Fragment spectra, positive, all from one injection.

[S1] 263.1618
67.055, int 87 [C5H7+]
81.070, int 147 [C6H9+]
95.086, int 103 [C7H11+]
109.101, int 95 [C8H13+]
119.085, int 70 [C9H11+]
121.101, int 95 [C9H13+]
123.117, int 73 [C9H15+]
199.065, int 30
245.226, int 88
263.162, int 999 [C14H24NaO3+ precursor]
-> Best ion formula, uncertain: C14H24NaO3+. Eluted at 5.3 min.

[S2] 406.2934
70.887, int 19
76.939, int 15
244.170, int 60 [C16H22NO+]
245.173, int 21
265.729, int 18
342.245, int 32
346.276, int 21
374.269, int 202 [C23H36NO3+]
383.053, int 20
406.295, int 999 [C24H40NO4+ precursor]
-> Best ion formula, uncertain: C24H40NO4+. A better scan would help confirm this. Eluted at 5.3 min.
Ranked candidates for C24H39NO4 [M+H]+: 9% COC1(C)CCCC2(C)CC3OC(=O)C(CNCCC4=CCCCC4)C3CC21O; 4% 4-[(16-methoxy-16-oxohexadecyl)amino]benzoic acid, COC(=O)CCCCCCCCCCCCCCCNc1ccc(C(=O)O)cc1; 87% none of these

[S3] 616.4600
57.034, int 34
59.050, int 999 [C3H7O+]
99.080, int 41 [C6H11O+]
117.091, int 408 [C6H13O2+]
175.133, int 162 [C9H19O3+]
233.174, int 36
432.242, int 32
-> [M+NH4]+ of C30H62O11, probably PPG (10), CC(O)COC(C)COC(C)COC(C)COC(C)COC(C)COC(C)COC(C)COC(C)COC(C)CO. Likely class: Organooxygen compounds. Eluted at 5.3 min.
Ranked candidates for C30H62O11 [M+NH4]+: 81% PPG (10), CC(O)COC(C)COC(C)COC(C)COC(C)COC(C)COC(C)COC(C)COC(C)COC(C)CO; 6% CC(O)COC(C)COC(C)COC(C)COC(C)COCC(C)OCC(C)OCC(C)OCC(C)OCC(C)O; 13% none of these

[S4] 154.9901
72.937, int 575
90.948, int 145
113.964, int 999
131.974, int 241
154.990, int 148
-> Likely inorganic or metal-containing ion. Eluted at 5.3 min.

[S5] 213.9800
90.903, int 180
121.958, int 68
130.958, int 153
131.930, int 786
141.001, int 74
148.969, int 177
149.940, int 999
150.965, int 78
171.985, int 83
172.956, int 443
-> Likely inorganic or metal-containing ion. Eluted at 5.3 min.

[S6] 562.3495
60.081, int 59 [C3H10N+]
86.096, int 169 [C5H12N+]
104.107, int 891 [C5H14NO+]
125.000, int 74 [C2H6O4P+]
184.073, int 999 [C5H15NO4P+]
544.340, int 127 [C28H51NO7P+]
-> Likely the lipid PC 20:2 (C28H52NO8P, [M+H]+). Eluted at 5.3 min.

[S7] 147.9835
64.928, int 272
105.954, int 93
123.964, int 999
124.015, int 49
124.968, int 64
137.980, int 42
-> Likely inorganic or metal-containing ion. Eluted at 5.3 min.

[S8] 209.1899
57.070, int 135 [C4H9+]
83.086, int 151 [C6H11+]
84.960, int 446
85.101, int 224 [C6H13+]
95.085, int 224 [C7H11+]
107.085, int 137 [C8H11+]
125.096, int 219 [C8H13O+]
135.117, int 268 [C10H15+]
153.127, int 267 [C10H17O+]
209.190, int 999 [C14H25O+ precursor]
-> Ion formula C14H25O+; adduct and structure open. Eluted at 5.4 min.
Ranked candidates for C14H26O2 [M+H-H2O]+: 28% 2,4,7,9-Tetramethyl-5-decyne-4,7-diol, CC(C)CC(C)(O)C#CC(C)(O)CC(C)C; 72% none of these

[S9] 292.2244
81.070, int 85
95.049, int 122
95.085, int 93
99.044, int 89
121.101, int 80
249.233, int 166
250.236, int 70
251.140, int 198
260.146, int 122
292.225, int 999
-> Fragments with one fitting formula: 99.044 C5H7O2+, 95.085 C7H11+, 81.070 C6H9+. Eluted at 5.4 min.

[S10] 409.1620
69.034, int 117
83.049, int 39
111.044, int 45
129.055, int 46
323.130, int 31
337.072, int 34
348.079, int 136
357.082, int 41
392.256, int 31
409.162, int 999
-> Best ion formula, uncertain: C22H26NaO6+. Eluted at 5.4 min.

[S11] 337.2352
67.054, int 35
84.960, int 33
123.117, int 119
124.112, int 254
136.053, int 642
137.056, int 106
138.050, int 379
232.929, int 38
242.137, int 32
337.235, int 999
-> Best ion formula, uncertain: C18H34NaO4+. A better scan would help confirm this. Eluted at 5.4 min.

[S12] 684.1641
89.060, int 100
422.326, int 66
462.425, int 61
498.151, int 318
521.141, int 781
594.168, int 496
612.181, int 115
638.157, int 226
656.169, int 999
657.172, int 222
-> Neutral losses: CO to 656.169. Fragments with one fitting formula: 89.060 C4H9O2+. Eluted at 5.4 min.

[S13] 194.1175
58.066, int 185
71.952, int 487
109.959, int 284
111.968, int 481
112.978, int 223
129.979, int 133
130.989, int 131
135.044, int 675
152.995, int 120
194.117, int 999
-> C11H16NO2+; most likely C11H16NO2 as [M]+. No structure assigned. Eluted at 5.4 min.

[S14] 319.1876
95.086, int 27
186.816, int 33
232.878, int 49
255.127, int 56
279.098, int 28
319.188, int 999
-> Best ion formula, uncertain: C17H28NaO4+. Another ion of the same compound would help confirm this. Eluted at 5.4 min.

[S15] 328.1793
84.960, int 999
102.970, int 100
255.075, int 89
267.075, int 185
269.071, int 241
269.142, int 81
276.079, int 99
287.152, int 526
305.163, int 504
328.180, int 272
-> Unassigned. Eluted at 5.4 min.

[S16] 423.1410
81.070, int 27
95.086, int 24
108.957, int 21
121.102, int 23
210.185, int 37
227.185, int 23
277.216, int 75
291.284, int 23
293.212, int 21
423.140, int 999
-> Ion formula C22H24NaO7+; adduct and structure open. Another ion of the same compound would help confirm this. Eluted at 5.4 min.

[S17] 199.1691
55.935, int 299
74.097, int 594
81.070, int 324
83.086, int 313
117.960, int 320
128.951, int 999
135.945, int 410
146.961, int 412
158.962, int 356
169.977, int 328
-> C12H23O2+; most likely C12H22O2 as [M+H]+. No structure assigned. Much of the strong signal is not assigned to this ion. Eluted at 5.5 min.

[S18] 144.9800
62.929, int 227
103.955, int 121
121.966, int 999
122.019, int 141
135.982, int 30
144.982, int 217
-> Likely inorganic or metal-containing ion. Eluted at 5.5 min.

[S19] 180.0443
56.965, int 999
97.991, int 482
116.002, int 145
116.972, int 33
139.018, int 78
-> Likely calcium adduct ion: CaC6H10N3O+. Eluted at 5.5 min.

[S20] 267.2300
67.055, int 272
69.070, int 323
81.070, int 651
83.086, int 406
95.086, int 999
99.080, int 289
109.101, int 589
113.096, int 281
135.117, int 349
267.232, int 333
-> Fragments with one fitting formula: 135.117 C10H15+, 109.101 C8H13+, 99.080 C6H11O+, 95.086 C7H11+, 83.086 C6H11+, 67.055 C5H7+. Eluted at 5.5 min.

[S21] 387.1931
57.070, int 88 [C4H9+]
71.049, int 102 [C4H7O+]
83.049, int 188 [C5H7O+]
105.070, int 105 [C8H9+]
175.015, int 753
231.078, int 94
275.068, int 149
331.130, int 999 [C17H19N2O5+]
332.134, int 91
387.193, int 104 [C21H27N2O5+ precursor]
-> Best ion formula, uncertain: C21H27N2O5+. Eluted at 5.5 min.

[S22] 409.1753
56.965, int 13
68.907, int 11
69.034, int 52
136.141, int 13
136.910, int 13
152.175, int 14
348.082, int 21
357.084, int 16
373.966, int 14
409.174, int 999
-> Best ion formula, uncertain: C21H26N2NaO5+. Another ion of the same compound would help confirm this. Eluted at 5.5 min.

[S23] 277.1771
81.070, int 48 [C6H9+]
84.960, int 44
91.054, int 48 [C7H7+]
93.070, int 67 [C7H9+]
95.049, int 50 [C6H7O+]
95.085, int 64 [C7H11+]
107.086, int 53 [C8H11+]
121.101, int 57 [C9H13+]
135.117, int 61 [C10H15+]
277.177, int 999 [C15H26NaO3+ precursor]
-> Best ion formula, uncertain: C15H26NaO3+. Eluted at 5.5 min.

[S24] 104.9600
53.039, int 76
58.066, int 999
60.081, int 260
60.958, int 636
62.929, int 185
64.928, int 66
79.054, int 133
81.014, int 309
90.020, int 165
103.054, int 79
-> Not annotated. Eluted at 5.5 min.

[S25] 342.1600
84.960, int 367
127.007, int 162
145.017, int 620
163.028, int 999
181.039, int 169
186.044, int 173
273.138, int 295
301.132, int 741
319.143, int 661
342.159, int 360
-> Likely metal adduct ion. Eluted at 5.5 min.

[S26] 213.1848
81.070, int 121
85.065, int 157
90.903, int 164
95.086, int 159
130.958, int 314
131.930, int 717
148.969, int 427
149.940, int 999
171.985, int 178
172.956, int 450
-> Best ion formula, uncertain: C13H25O2+. Much of the strong signal is not assigned to this ion. Eluted at 5.5 min.

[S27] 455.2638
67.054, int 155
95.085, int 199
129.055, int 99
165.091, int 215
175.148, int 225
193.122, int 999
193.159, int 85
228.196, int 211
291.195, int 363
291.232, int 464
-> Ranked ion formulas (unconfirmed): C24H39O8+ 0.76. Under C24H39O8+: fragment formulas: 291.232 C19H31O2+, 291.195 C18H27O3+, 193.159 C13H21O+, 193.122 C12H17O2+, 175.148 C13H19+, 165.091 C10H13O2+, 129.055 C6H9O3+, 95.085 C7H11+, 67.054 C5H7+. Eluted at 5.5 min.

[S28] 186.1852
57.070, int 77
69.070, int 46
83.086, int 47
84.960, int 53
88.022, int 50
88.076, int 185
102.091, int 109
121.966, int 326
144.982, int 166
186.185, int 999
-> Ion formula C11H24NO+; adduct and structure open. Eluted at 5.5 min.

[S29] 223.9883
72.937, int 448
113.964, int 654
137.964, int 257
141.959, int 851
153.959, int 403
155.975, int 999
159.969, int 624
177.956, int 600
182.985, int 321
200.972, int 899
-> Likely inorganic or metal-containing ion. Eluted at 5.6 min.

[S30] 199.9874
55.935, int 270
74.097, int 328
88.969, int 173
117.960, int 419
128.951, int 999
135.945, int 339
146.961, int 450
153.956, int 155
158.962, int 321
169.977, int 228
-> Likely inorganic or metal-containing ion. Eluted at 5.6 min.

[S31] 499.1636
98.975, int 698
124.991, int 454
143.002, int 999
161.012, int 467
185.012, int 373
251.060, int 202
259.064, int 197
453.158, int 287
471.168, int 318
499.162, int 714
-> Neutral losses: CO to 471.168, CH2O2 to 453.158. Eluted at 5.6 min.

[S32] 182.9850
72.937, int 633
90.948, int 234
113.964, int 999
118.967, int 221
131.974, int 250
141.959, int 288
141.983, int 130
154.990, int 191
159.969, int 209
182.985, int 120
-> Likely inorganic or metal-containing ion. Eluted at 5.6 min.

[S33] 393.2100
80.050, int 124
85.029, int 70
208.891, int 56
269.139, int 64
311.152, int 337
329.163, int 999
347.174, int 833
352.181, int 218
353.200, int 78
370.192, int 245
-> Fragments with one fitting formula: 85.029 C4H5O2+, 80.050 C5H6N+. Eluted at 5.6 min.

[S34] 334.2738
84.960, int 27
246.853, int 9
274.252, int 27 [C19H32N+]
302.247, int 278 [C20H32NO+]
303.250, int 33
334.273, int 999 [C21H36NO2+ precursor]
-> C21H36NO2+; most likely C21H35NO2 as [M+H]+. No structure assigned. Eluted at 5.6 min.

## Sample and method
Organism: Mus musculus
Acquired on: Q Exactive
This injection: material: serum; health: healthy; treatment: control (no sleep deprivation); extract: methanol-water (4:1); strain: C57BL/6N; method: C18 reverse phase, positive mode, Q Exactive
Study: ONR Primary - plasma
